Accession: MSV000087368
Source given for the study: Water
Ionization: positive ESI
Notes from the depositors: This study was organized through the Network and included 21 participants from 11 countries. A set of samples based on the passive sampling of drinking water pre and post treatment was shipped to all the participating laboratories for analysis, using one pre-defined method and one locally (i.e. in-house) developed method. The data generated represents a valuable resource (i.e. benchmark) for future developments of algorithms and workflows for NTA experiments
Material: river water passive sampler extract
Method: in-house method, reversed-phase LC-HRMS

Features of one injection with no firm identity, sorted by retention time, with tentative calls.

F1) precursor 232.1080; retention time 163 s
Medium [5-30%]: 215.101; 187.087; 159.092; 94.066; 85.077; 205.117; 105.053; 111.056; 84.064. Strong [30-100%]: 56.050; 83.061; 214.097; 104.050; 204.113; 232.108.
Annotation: [M+H]+ of C12H13N3O2, probably 4-Formylaminoantipyrine, Cc1c(NC=O)c(=O)n(-c2ccccc2)n1C. Estimated probability 0.83.
Chance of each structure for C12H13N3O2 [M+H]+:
- 4-Formylaminoantipyrine, Cc1c(NC=O)c(=O)n(-c2ccccc2)n1C: 0.83
- other: 0.17
Fragment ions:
- 56.050 C3H6N+
- 83.061 C4H7N2+
- 85.077 C4H9N2+
- 94.066 C6H8N+
- 104.050 C7H6N+
- 111.056 C5H7N2O+
- 159.092 C10H11N2+ loss of C2H3NO2
- 187.087 C11H11N2O+ loss of CH3NO
- 204.113 C11H14N3O+ loss of CO
- 214.097 C12H12N3O+ loss of H2O
- 232.108 C12H14N3O2+ precursor

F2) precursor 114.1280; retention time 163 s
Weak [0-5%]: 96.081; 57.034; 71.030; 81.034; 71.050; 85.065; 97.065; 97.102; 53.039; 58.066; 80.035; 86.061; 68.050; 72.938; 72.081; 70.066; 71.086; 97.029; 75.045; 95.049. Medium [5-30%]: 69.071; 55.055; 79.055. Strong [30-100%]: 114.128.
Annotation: Ion formula probably C7H16N+. This spectrum alone may not be enough to confirm it.

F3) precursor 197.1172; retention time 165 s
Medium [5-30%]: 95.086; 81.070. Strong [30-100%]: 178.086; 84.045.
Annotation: Composition C11H17O3+; not identified further. A better scan would help confirm this.

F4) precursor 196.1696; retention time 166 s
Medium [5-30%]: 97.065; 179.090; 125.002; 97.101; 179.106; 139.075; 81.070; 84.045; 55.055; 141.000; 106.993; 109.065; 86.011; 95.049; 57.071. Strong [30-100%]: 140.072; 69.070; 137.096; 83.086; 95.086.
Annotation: Ion formula probably C12H22NO+. Estimated probability 0.65.
Fragment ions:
- 55.055 C4H7+
- 57.071 C4H9+
- 69.070 C5H9+
- 81.070 C6H9+
- 83.086 C6H11+
- 84.045 C4H6NO+
- 95.049 C6H7O+
- 95.086 C7H11+
- 97.065 C6H9O+ loss of C6H13N
- 97.101 C7H13+ loss of C5H9NO
- 109.065 C7H9O+ loss of C5H13N
- 137.096 C9H13O+ loss of C3H9N

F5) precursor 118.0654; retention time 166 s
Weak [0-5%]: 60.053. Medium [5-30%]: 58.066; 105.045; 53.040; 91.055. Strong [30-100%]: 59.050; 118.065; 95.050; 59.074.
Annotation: Composition C8H8N+; not identified further. A better scan would help confirm this.

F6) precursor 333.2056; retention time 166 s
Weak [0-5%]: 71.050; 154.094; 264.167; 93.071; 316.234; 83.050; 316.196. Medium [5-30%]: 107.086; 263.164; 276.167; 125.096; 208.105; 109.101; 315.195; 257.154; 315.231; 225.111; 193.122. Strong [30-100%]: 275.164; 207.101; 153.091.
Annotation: [M+H]+ of C20H28O4; a weak lead is Cannabichromanon, CCCCCc1cc(O)c2c(c1)OC(C)(C)C(CCC(C)=O)C2=O or something close to it. Class: Benzopyrans. Estimated probability 0.52.
Chance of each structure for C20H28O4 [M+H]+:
- Cannabichromanon, CCCCCc1cc(O)c2c(c1)OC(C)(C)C(CCC(C)=O)C2=O: 0.47
- other: 0.53
Fragment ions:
- 71.050 C4H7O+
- 107.086 C8H11+
- 109.101 C8H13+
- 125.096 C8H13O+
- 153.091 C9H13O2+
- 193.122 C12H17O2+
- 207.101 C12H15O3+
- 257.154 C17H21O2+ loss of C3H8O2
- 263.164 C16H23O3+ loss of C4H6O
- 275.164 C17H23O3+ loss of C3H6O
- 315.195 C20H27O3+ loss of H2O

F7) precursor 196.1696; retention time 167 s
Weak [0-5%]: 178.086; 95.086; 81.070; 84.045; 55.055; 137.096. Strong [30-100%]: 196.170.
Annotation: Composition C12H22NO+; not identified further. Estimated probability 0.98.
Fragment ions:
- 55.055 C4H7+
- 81.070 C6H9+
- 84.045 C4H6NO+
- 95.086 C7H11+
- 137.096 C9H13O+ loss of C3H9N
- 196.170 C12H22NO+ precursor

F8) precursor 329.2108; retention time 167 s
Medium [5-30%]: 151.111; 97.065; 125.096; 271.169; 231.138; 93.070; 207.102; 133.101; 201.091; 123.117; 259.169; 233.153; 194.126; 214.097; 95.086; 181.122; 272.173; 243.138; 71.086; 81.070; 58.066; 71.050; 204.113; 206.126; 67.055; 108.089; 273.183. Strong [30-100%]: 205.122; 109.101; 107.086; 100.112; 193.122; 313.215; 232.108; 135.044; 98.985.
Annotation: Likely formula C21H28O3 ([M+H]+, ion C21H29O3+). Estimated probability 0.74.
Fragment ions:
- 67.055 C5H7+
- 71.050 C4H7O+
- 71.086 C5H11+
- 81.070 C6H9+
- 93.070 C7H9+
- 95.086 C7H11+
- 97.065 C6H9O+
- 107.086 C8H11+
- 109.101 C8H13+
- 123.117 C9H15+
- 125.096 C8H13O+
- 133.101 C10H13+
- 135.044 C8H7O2+
- 151.111 C10H15O+
- 181.122 C11H17O2+
- 193.122 C12H17O2+
- 201.091 C13H13O2+
- 205.122 C13H17O2+
- 207.102 C12H15O3+
- 231.138 C15H19O2+ loss of C6H10O
- 233.153 C15H21O2+ loss of C6H8O
- 243.138 C16H19O2+ loss of C5H10O
- 259.169 C17H23O2+ loss of C4H6O
- 271.169 C18H23O2+ loss of C3H6O

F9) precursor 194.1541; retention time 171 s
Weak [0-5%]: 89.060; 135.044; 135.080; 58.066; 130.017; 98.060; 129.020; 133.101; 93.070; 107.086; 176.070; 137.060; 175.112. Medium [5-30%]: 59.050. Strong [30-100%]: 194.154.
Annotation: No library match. No confident formula. Losses from the precursor: C3H9N to 135.080. Fragments with one fitting formula: 135.080 C9H11O+, 133.101 C10H13+, 107.086 C8H11+, 98.060 C5H8NO+, 93.070 C7H9+.

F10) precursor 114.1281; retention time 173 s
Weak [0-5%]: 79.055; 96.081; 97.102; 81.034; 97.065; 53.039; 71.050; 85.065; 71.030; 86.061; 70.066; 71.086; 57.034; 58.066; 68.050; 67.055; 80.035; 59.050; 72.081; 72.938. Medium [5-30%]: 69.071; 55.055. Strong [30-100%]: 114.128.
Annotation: Ion formula probably C7H16N+. This spectrum alone may not be enough to confirm it. Estimated probability 0.83.
Fragment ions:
- 53.039 C4H5+ loss of C3H11N
- 55.055 C4H7+ loss of C3H9N
- 58.066 C3H8N+ loss of C4H8
- 69.071 C5H9+ loss of C2H7N
- 70.066 C4H8N+ loss of C3H8
- 71.086 C5H11+ loss of C2H5N
- 72.081 C4H10N+ loss of C3H6
- 97.102 C7H13+ loss of NH3
- 114.128 C7H16N+ precursor

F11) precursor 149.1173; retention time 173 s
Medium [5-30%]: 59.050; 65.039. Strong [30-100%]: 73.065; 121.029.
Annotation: Likely formula C7H16O3 ([M+H]+, ion C7H17O3+). A better scan would help confirm this. Estimated probability 0.83.
Fragment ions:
- 59.050 C3H7O+ loss of C4H10O2
- 65.039 C5H5+ loss of C2H12O3
- 73.065 C4H9O+ loss of C3H8O2

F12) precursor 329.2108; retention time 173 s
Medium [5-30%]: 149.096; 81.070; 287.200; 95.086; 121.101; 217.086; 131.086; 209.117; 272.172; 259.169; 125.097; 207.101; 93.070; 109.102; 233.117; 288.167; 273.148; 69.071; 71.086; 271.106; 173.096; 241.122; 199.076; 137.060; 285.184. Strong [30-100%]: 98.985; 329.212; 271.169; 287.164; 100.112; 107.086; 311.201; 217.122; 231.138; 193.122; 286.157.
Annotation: Likely formula C21H28O3 ([M+H]+, ion C21H29O3+). Class: Benzopyrans. Estimated probability 0.81.
Chance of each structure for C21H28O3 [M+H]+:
- CCCCCc1cc(O)c2c(c1)OC(C)(C)C1=C2C(=O)C(C)CC1: 0.08
- CCCCCc1cc(O)c2c(c1)OC(C)(C)C1=C2CC(C)CC1=O: 0.08
- other: 0.84
Fragment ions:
- 69.071 C5H9+
- 71.086 C5H11+
- 81.070 C6H9+
- 93.070 C7H9+
- 95.086 C7H11+
- 107.086 C8H11+
- 109.102 C8H13+
- 121.101 C9H13+
- 125.097 C8H13O+
- 131.086 C10H11+
- 137.060 C8H9O2+
- 149.096 C10H13O+
- 173.096 C12H13O+
- 193.122 C12H17O2+
- 199.076 C13H11O2+
- 207.101 C12H15O3+
- 209.117 C12H17O3+
- 217.086 C13H13O3+
- 217.122 C14H17O2+
- 231.138 C15H19O2+ loss of C6H10O
- 233.117 C14H17O3+ loss of C7H12
- 241.122 C16H17O2+ loss of C5H12O
- 259.169 C17H23O2+ loss of C4H6O
- 271.169 C18H23O2+ loss of C3H6O
- 273.148 C17H21O3+ loss of C4H8
- 286.157 C18H22O3+•
- 287.164 C18H23O3+ loss of C3H6
- 287.200 C19H27O2+ loss of C2H2O
- 311.201 C21H27O2+ loss of H2O
- 329.212 C21H29O3+ precursor

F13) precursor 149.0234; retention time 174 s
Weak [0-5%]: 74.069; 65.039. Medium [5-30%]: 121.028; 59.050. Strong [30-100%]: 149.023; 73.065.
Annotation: Composition C8H5O3+; not identified further.

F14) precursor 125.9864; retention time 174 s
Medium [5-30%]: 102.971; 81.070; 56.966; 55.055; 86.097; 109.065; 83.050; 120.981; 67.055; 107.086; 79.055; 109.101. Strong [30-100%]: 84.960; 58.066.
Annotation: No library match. No confident formula.

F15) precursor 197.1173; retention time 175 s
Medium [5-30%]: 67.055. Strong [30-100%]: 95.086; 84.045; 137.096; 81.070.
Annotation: Likely formula C11H16O3 ([M+H]+, ion C11H17O3+). Estimated probability 0.74.
Fragment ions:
- 67.055 C5H7+
- 81.070 C6H9+
- 95.086 C7H11+
- 137.096 C9H13O+ loss of C2H4O2

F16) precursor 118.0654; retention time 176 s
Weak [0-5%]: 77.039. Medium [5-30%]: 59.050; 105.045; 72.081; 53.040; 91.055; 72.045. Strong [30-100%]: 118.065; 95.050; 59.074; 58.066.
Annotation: Ion formula probably C8H8N+. This spectrum alone may not be enough to confirm it.
